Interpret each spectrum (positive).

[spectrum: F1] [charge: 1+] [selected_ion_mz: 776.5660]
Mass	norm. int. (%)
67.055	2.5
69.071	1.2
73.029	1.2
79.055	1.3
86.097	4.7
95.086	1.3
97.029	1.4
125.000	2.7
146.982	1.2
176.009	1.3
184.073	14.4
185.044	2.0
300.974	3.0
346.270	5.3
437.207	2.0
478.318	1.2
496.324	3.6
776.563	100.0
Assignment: Fragments with one fitting formula: 97.029 C5H5O2+, 95.086 C7H11+, 86.097 C5H12N+, 79.055 C6H7+, 73.029 C3H5O2+, 69.071 C5H9+, 67.055 C5H7+. No formula scored well. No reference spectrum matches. Retention time: 634 s. Collision energy 40.

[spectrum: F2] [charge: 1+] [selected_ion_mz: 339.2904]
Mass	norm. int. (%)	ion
55.055	19.3	C4H7+
57.034	10.4	C3H5O+
57.071	9.4	C4H9+
67.055	11.3	C5H7+
69.071	22.7	C5H9+
79.055	6.5	C6H7+
81.071	13.9	C6H9+
83.086	14.8	C6H11+
93.070	5.8	C7H9+
95.086	15.4	C7H11+
97.102	9.8	C7H13+
107.086	5.7	C8H11+
109.102	6.7	C8H13+
121.101	7.0	C9H13+
135.117	6.3	C10H15+
300.943	5.4
307.280	27.5
339.290	100.0	precursor
Assignment: Composition C21H39O3+; not identified further. Possibly formed in the source. Retention time: 634 s. Collision energy 40.

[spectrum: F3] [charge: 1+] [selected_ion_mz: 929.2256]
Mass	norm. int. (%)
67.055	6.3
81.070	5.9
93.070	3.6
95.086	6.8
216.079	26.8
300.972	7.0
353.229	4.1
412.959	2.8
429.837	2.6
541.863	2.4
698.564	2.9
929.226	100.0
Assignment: Fragments with one fitting formula: 95.086 C7H11+, 93.070 C7H9+, 81.070 C6H9+, 67.055 C5H7+. No formula scored well. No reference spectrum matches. Retention time: 634 s. Collision energy 40.

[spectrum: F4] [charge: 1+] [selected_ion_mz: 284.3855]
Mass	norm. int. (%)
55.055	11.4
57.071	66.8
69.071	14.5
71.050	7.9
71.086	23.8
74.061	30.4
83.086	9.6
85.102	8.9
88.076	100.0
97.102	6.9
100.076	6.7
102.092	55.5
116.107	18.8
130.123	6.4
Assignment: Fragments with one fitting formula: 83.086 C6H11+, 74.061 C3H8NO+, 71.086 C5H11+, 71.050 C4H7O+, 69.071 C5H9+, 57.071 C4H9+, 55.055 C4H7+. No formula scored well. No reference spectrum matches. The spectrum may be mixed. Retention time: 635 s. Collision energy 40.

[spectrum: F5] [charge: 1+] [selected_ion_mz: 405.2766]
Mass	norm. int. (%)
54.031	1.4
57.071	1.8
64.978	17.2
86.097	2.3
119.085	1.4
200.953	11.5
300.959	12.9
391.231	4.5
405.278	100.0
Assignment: Fragments with one fitting formula: 86.097 C5H12N+, 57.071 C4H9+. No formula scored well. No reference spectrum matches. Retention time: 635 s. Collision energy 40.

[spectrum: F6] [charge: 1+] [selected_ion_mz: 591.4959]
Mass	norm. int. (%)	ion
57.034	0.6	C3H5O+
57.071	1.7	C4H9+
67.055	1.1	C5H7+
71.086	1.4	C5H11+
81.071	1.5	C6H9+
85.102	0.6	C6H13+
93.070	0.7	C7H9+
95.086	1.4	C7H11+
261.222	1.3	C18H29O+
300.937	0.6
300.976	1.4
306.276	0.8
307.280	1.7
308.283	0.6
313.275	2.6	C19H37O3+
335.259	1.6
573.494	0.6
591.497	100.0	precursor
Assignment: C35H68NaO5+; most likely C35H68O5 as [M+Na]+. No structure assigned. This scan alone may not settle the call. Retention time: 636 s. Collision energy 40.

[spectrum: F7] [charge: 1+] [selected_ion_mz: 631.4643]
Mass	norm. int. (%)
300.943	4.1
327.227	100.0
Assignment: Candidate ion formulas, none certain: C32H63N4O8+, score 0.18. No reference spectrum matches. The spectrum may be mixed. Retention time: 636 s. Collision energy 40.

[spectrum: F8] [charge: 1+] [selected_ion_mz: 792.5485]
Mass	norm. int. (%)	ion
55.055	13.1	C4H7+
67.055	26.7	C5H7+
69.071	15.2	C5H9+
71.074	13.7
81.070	27.9	C6H9+
86.097	82.8	C5H12N+
93.070	10.7	C7H9+
95.086	21.5	C7H11+
109.101	10.2	C8H13+
124.938	10.7
125.000	18.7
146.982	100.0	C2H5NaO4P+
184.073	81.0
198.975	29.8
215.015	38.4
300.961	10.1
609.485	65.6
733.477	56.9	C40H71NaO8P+
Assignment: Tentative composition C43H80NNaO8P+. Retention time: 636 s. Collision energy 40.

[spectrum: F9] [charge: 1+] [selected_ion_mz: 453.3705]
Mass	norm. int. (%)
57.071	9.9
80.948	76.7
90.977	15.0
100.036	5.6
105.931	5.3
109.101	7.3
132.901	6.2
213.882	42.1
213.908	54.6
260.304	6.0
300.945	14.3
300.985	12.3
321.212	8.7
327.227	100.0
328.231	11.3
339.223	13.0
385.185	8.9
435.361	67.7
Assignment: Precursor loses H2O to 435.361. Fragments with one fitting formula: 109.101 C8H13+, 57.071 C4H9+. No formula scored well. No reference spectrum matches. Retention time: 638 s. Collision energy 40.

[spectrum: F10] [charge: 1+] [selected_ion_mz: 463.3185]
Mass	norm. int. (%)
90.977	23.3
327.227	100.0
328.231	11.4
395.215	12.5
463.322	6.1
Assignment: Composition C29H44NaO3+; not identified further. Another ion of the same compound would help confirm this. The spectrum may be mixed. Retention time: 638 s. Collision energy 40.

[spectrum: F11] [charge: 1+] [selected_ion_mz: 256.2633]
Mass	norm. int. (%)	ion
55.055	5.2	C4H7+
56.050	1.0	C3H6N+
57.071	5.0	C4H9+
69.070	4.9	C5H9+
70.066	4.3	C4H8N+
71.086	1.8	C5H11+
74.061	1.0	C3H8NO+
81.070	0.9	C6H9+
83.086	3.7	C6H11+
84.081	3.9	C5H10N+
88.076	3.9	C4H10NO+
95.086	1.0	C7H11+
97.101	2.0	C7H13+
98.097	0.9	C6H12N+
102.092	2.3	C5H12NO+
238.254	1.1	C16H32N+
243.111	6.0
256.263	100.0	precursor
Assignment: C16H34NO+; most likely C16H33NO as [M+H]+. No structure assigned. Retention time: 638 s. Collision energy 40.

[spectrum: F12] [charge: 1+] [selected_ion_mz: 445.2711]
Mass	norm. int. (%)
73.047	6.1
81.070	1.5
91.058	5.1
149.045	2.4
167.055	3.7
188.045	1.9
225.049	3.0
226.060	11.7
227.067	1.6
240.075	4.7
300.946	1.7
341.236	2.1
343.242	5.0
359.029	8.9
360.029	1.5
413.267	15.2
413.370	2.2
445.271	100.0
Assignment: C28H38NaO3+; most likely C28H38O3 as [M+Na]+. No structure assigned. Retention time: 638 s. Collision energy 40.

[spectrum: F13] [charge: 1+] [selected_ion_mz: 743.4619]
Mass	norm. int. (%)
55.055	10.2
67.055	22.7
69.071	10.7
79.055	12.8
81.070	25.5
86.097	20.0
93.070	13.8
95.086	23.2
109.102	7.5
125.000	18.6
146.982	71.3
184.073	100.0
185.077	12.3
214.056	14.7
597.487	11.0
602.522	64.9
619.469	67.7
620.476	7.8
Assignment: Fragments with one fitting formula: 109.102 C8H13+, 95.086 C7H11+, 93.070 C7H9+, 86.097 C5H12N+, 81.070 C6H9+, 79.055 C6H7+, 69.071 C5H9+, 67.055 C5H7+, 55.055 C4H7+. No formula scored well. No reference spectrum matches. The spectrum may be mixed. Retention time: 639 s. Collision energy 40.

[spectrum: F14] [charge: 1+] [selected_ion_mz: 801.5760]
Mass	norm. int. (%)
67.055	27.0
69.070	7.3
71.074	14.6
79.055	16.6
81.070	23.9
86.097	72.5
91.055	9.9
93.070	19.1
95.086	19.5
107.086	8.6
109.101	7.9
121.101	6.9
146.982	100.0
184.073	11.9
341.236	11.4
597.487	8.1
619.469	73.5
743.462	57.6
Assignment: Fragments with one fitting formula: 121.101 C9H13+, 109.101 C8H13+, 107.086 C8H11+, 95.086 C7H11+, 93.070 C7H9+, 91.055 C7H7+, 86.097 C5H12N+, 81.070 C6H9+, 79.055 C6H7+, 69.070 C5H9+, 67.055 C5H7+. No formula scored well. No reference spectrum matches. Retention time: 641 s. Collision energy 40.

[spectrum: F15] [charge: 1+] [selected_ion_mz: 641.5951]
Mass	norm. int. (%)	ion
217.102	6.9
217.125	20.6
217.160	4.1	C15H21O+
300.964	10.3
332.292	100.0	C20H39NNaO+
Assignment: Tentative composition C40H78N2NaO2+. Another ion of the same compound would help confirm this. Retention time: 643 s. Collision energy 40.

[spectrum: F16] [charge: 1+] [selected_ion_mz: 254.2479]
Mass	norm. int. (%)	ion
55.055	14.9	C4H7+
57.071	16.2	C4H9+
69.071	24.9	C5H9+
71.086	6.6	C5H11+
81.070	9.9	C6H9+
83.086	25.2	C6H11+
95.086	8.8	C7H11+
97.065	6.0	C6H9O+
97.102	16.3	C7H13+
100.076	8.0	C5H10NO+
109.102	6.1	C8H13+
114.092	6.9	C6H12NO+
121.101	6.4	C9H13+
135.117	7.1	C10H15+
149.132	6.9
219.211	20.7	C16H27+
237.221	18.5	C16H29O+
254.248	100.0	precursor
Assignment: C16H32NO+; most likely C16H31NO as [M+H]+. No structure assigned. Retention time: 643 s. Collision energy 40.

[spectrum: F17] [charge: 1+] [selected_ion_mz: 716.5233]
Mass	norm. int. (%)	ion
67.055	5.0	C5H7+
69.071	4.1	C5H9+
81.070	5.5	C6H9+
95.086	4.5	C7H11+
98.061	7.7	C5H8NO+
214.993	14.1
282.279	4.4	C18H36NO+
306.279	100.0	C20H36NO+
307.283	7.1
575.496	7.0
Assignment: C39H75NO8P+; most likely C39H74NO8P as [M+H]+. No structure assigned. Retention time: 644 s. Collision energy 40.
Candidates for C39H74NO8P [M+H]+, with the chance of each: LNAPE 16:0/N-18:2, CCCCCC=CCC=CCCCCCCCC(=O)NCCOP(=O)(O)OCC(O)COC(=O)CCCCCCCCCCCCCCC 0.30; CCCCCC=CCC=CCCCCCCCC(=O)NCCOP(=O)(O)OCC(COCCCCCCCCCCCCCC)OC(C)=O 0.08; CCCCCC=CCC=CCCCCCCCCCCCCCCCC(=O)NCCOP(=O)(O)OCC(O)COC(=O)CCCCCCC 0.03; other 0.59

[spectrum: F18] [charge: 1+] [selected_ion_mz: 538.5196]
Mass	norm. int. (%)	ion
55.055	8.5	C4H7+
57.071	6.4	C4H9+
60.045	9.1	C2H6NO+
67.055	9.7	C5H7+
69.071	8.0	C5H9+
81.070	10.7	C6H9+
83.086	7.2	C6H11+
95.086	11.5	C7H11+
97.102	4.7	C7H13+
109.101	4.5	C8H13+
266.284	10.1	C18H36N+
272.258	5.4	C16H34NO2+
281.295	4.6
282.275	13.8
283.283	18.2
284.295	10.0	C18H38NO+
300.954	4.8
538.520	100.0	precursor
Assignment: Composition C34H68NO3+; not identified further. Retention time: 644 s. Collision energy 40.

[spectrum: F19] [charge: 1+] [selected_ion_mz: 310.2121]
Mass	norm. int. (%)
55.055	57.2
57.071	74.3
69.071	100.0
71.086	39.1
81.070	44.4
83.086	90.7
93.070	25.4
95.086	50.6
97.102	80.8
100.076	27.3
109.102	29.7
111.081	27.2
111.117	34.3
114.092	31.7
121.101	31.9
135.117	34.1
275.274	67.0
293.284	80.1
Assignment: Candidate ion formulas, none certain: C16H28N3O3+, score 0.58. Under C16H28N3O3+: fragment formulas: 135.117 C10H15+, 121.101 C9H13+, 114.092 C6H12NO+, 111.117 C8H15+, 111.081 C7H11O+, 109.102 C8H13+, 100.076 C5H10NO+, 97.102 C7H13+, 95.086 C7H11+, 93.070 C7H9+, 83.086 C6H11+, 81.070 C6H9+, 71.086 C5H11+, 69.071 C5H9+, 57.071 C4H9+, 55.055 C4H7+. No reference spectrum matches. The spectrum may be mixed. Retention time: 644 s. Collision energy 40.

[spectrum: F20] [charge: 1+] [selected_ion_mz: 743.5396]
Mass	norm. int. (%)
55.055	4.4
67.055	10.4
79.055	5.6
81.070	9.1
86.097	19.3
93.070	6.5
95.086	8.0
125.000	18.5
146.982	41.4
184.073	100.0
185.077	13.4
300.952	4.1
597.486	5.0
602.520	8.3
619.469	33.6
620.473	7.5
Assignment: Tentative composition C41H77NO8P+. What was isolated is the M+1 isotope of that ion. Retention time: 645 s. Collision energy 40.

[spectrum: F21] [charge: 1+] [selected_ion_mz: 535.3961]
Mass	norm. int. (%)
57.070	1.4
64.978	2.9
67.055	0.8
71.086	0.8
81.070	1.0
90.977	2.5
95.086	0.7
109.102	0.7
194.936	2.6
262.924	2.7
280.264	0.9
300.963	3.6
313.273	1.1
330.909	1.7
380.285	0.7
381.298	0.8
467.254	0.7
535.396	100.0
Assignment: Fragments with one fitting formula: 109.102 C8H13+, 95.086 C7H11+, 81.070 C6H9+, 71.086 C5H11+, 67.055 C5H7+, 57.070 C4H9+. No formula scored well. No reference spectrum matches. Retention time: 646 s. Collision energy 40.

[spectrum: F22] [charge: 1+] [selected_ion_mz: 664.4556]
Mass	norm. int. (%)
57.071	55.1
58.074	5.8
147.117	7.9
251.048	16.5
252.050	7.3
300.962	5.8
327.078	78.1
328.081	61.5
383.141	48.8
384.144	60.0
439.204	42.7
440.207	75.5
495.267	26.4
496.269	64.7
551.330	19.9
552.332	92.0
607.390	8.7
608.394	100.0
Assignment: Composition C42H64O4P+; not identified further. What was isolated is the M+1 isotope of that ion. Retention time: 650 s. Collision energy 40.

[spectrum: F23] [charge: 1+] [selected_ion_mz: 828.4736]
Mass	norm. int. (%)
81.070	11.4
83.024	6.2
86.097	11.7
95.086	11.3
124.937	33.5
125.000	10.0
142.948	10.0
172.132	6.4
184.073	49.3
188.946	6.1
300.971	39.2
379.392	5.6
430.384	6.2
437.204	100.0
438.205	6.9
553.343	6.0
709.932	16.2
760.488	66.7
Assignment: Fragments with one fitting formula: 95.086 C7H11+, 86.097 C5H12N+, 83.024 C3H3N2O+, 81.070 C6H9+. No formula scored well. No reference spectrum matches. Retention time: 651 s. Collision energy 40.

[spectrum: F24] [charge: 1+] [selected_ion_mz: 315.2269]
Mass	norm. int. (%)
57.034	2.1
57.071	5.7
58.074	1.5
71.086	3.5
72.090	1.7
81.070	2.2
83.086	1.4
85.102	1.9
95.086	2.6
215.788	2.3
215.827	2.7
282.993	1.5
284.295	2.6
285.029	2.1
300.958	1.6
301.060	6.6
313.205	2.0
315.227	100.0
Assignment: Fragments with one fitting formula: 95.086 C7H11+, 85.102 C6H13+, 83.086 C6H11+, 81.070 C6H9+, 71.086 C5H11+, 57.071 C4H9+, 57.034 C3H5O+. No formula scored well. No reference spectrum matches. Retention time: 652 s. Collision energy 40.

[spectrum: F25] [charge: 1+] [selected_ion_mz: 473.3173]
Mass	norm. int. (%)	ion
57.071	26.3	C4H9+
64.978	43.5
90.977	4.1
173.036	12.5	C7H10O3P+
200.952	45.0
249.068	96.5	C13H14O3P+
300.983	5.3
305.130	73.0	C17H22O3P+
306.134	5.1
336.929	4.1
361.193	100.0	C21H30O3P+
362.196	6.9
417.255	87.3	C25H38O3P+
418.261	7.3
Assignment: C29H46O3P+; most likely C29H45O3P as [M+H]+. No structure assigned. Likely class: Benzene and substituted derivatives. Retention time: 652 s. Collision energy 40.
Candidates for C29H45O3P [M+H]+, with the chance of each: CC(C)(C)c1ccc(OP(C)(=O)Oc2ccc(C(C)(C)C)cc2C(C)(C)C)c(C(C)(C)C)c1 0.25; bis(2,4-ditert-butylphenyl) methyl phosphite, COP(Oc1ccc(C(C)(C)C)cc1C(C)(C)C)Oc1ccc(C(C)(C)C)cc1C(C)(C)C 0.14; Cc1cc(C(C)(C)C)c(OP(O)Oc2ccc(C(C)(C)C)cc2C(C)(C)C)c(C(C)(C)C)c1 0.11; other 0.50

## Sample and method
Organism: Triticum aestivum
Acquired on: Thermo Q Exactive HF-X Orbitrap
Material: grain
Strain: Zhengmai 7698
Extract: 80% methanol
Method: positive polarity, C18
Sample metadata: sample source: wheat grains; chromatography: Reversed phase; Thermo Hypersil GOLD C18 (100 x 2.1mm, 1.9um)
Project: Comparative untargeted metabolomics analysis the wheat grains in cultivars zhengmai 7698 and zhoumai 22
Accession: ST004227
